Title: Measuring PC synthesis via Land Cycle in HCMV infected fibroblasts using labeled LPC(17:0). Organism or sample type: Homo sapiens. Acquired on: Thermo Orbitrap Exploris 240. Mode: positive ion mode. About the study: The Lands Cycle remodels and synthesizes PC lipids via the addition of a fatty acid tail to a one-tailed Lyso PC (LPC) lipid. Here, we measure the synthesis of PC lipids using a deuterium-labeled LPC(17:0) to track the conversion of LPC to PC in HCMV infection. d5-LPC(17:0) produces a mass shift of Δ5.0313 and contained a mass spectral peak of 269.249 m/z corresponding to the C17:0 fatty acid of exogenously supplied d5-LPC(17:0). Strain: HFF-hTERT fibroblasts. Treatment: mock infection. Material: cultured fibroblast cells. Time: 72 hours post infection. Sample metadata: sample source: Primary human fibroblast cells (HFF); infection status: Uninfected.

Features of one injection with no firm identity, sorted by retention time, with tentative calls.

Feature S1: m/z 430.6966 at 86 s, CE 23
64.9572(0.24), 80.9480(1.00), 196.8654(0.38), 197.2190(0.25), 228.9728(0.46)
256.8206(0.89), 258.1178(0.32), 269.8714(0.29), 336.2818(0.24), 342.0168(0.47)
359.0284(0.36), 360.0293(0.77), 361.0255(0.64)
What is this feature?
Reads as inorganic or metal-containing ion. A better scan would help confirm this. Estimated probability 0.78.

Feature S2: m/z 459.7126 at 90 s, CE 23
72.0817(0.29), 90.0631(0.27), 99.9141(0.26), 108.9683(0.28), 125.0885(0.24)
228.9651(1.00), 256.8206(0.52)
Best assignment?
Reads as inorganic or metal-containing ion. Estimated probability 0.65.

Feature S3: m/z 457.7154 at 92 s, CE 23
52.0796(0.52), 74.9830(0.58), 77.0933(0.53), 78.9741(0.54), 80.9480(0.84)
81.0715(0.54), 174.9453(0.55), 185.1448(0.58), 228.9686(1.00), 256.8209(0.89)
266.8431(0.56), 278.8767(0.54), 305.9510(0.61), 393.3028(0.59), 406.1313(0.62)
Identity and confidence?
Reads as inorganic or metal-containing ion. Estimated probability 0.65.

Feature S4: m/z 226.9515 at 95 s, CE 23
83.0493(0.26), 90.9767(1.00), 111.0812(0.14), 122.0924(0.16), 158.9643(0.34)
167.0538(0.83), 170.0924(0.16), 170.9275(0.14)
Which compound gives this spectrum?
Reads as salt cluster ion (C3HO4F3Na3+). A better scan would help confirm this. Estimated probability 0.95. The spectrum may be mixed.

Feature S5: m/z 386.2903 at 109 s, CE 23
88.0757(0.41) [C4H10NO+], 123.1167(0.29) [C9H15+], 170.1536(0.28) [C10H20NO+], 194.0532(0.16), 203.0850(0.22)
228.9605(0.18), 342.0656(0.17), 360.0789(0.22), 386.2898(1.00) [C21H40NO5+ precursor]
Which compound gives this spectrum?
Best ion formula, uncertain: C21H40NO5+. Likely class: Fatty Acyls. Estimated probability 0.74. The spectrum may be mixed.
Possible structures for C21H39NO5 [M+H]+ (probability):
COC(=O)CCCCCCCCC(=O)OC1CC(C)(C)N(OC)C(C)(C)C1 (17%)
something else (83%)

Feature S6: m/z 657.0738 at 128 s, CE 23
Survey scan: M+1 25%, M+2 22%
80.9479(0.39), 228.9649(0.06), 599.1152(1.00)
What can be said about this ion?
Reads as inorganic or metal-containing ion. A better scan would help confirm this. Estimated probability 0.78.

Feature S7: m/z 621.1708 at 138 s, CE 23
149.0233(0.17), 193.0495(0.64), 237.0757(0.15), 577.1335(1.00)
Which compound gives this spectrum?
Tentative formulas, best first: C31H29N2O12+ 0.35. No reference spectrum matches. The spectrum may be mixed.

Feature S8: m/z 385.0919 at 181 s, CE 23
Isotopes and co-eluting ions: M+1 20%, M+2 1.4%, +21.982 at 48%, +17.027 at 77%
193.0506(0.01), 228.9635(0.02), 341.0652(0.01) [C18H13O7+], 345.0422(0.01), 359.0758(0.02) [C18H15O8+]
385.0915(1.00) [C20H17O8+ precursor]
What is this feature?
Best ion formula, uncertain: C20H17O8+. Another ion of the same compound would help confirm this. Estimated probability 0.81.

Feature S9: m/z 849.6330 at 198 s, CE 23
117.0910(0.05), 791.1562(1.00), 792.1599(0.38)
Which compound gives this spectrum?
Best ion formula, uncertain: C42H90NO15+. The selected precursor is its M+1 isotope peak. The spectrum may be mixed.

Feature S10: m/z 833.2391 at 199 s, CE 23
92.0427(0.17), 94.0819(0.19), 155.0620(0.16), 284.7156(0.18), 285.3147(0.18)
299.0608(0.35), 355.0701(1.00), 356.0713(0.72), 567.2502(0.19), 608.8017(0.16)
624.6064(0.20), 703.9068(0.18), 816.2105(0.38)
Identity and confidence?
Reads as siloxane background ion. A better scan would help confirm this. Estimated probability 0.93.

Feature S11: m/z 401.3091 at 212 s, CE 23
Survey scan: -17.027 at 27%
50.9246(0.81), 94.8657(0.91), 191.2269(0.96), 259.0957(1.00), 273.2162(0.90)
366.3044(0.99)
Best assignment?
Best ion formula, uncertain: C22H42NO5+. The selected precursor is its M+1 isotope peak.

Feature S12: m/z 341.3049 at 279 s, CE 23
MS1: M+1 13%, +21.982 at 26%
64.0901(0.03), 71.0855(0.05) [C5H11+], 81.0699(0.03) [C6H9+], 95.0859(0.03) [C7H11+], 127.1116(0.04) [C8H15O+]
173.0961(0.07), 233.0350(0.03), 341.3051(1.00) [C21H41O3+ precursor]
Annotation?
Ion formula C21H41O3+; adduct and structure open. Estimated probability 0.97.

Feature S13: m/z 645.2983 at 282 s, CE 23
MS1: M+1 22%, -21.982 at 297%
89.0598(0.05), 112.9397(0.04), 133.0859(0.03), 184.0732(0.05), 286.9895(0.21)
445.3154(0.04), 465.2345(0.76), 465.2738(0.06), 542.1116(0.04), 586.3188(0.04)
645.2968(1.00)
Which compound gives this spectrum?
Neutral losses: C6H12O6 to 465.2345. No formula scored well. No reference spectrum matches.

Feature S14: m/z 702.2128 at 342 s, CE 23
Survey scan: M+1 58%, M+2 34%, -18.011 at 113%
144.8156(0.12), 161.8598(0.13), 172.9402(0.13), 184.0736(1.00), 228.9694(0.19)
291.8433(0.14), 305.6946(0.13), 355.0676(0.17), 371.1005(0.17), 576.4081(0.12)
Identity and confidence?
Tentative formulas, best first: C24H46ClNO18P+ 0.15. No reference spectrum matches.

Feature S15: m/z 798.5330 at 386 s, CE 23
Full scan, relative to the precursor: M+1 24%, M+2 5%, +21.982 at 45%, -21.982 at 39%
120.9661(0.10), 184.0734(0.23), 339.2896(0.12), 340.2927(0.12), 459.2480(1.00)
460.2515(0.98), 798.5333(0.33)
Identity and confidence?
Best ion formula, uncertain: C42H79NaO10P+.

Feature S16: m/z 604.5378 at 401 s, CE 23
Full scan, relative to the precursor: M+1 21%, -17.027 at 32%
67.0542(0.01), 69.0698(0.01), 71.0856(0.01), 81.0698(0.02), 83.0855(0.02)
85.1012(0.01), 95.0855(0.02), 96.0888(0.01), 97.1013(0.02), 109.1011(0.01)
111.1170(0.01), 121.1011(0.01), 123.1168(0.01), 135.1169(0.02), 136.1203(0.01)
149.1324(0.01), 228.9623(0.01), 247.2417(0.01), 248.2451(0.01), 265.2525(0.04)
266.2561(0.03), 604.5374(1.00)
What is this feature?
Ion formula C39H71O4+; adduct and structure open. The selected precursor is its M+1 isotope peak. Estimated probability 0.98.

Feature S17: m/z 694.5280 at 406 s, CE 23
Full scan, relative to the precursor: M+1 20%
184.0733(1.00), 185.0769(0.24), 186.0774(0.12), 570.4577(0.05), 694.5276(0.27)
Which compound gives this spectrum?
[M+H]+ of PC 29:0, C37H74NO8P. The selected precursor is its M+2 isotope peak. Estimated probability 0.92.

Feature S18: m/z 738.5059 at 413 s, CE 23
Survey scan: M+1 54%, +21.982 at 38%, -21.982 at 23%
184.0732(1.00) [C5H15NO4P+], 712.5628(0.05)
Identity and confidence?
Best ion formula, uncertain: C41H73NO8P+.

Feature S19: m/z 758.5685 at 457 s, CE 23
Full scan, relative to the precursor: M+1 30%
184.0732(1.00) [C5H15NO4P+], 758.5681(0.22) [C42H81NO8P+ precursor]
Which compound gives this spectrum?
Ion formula C42H81NO8P+; adduct and structure open. Likely class: Glycerophospholipids. A better scan would help confirm this. Estimated probability 0.97.
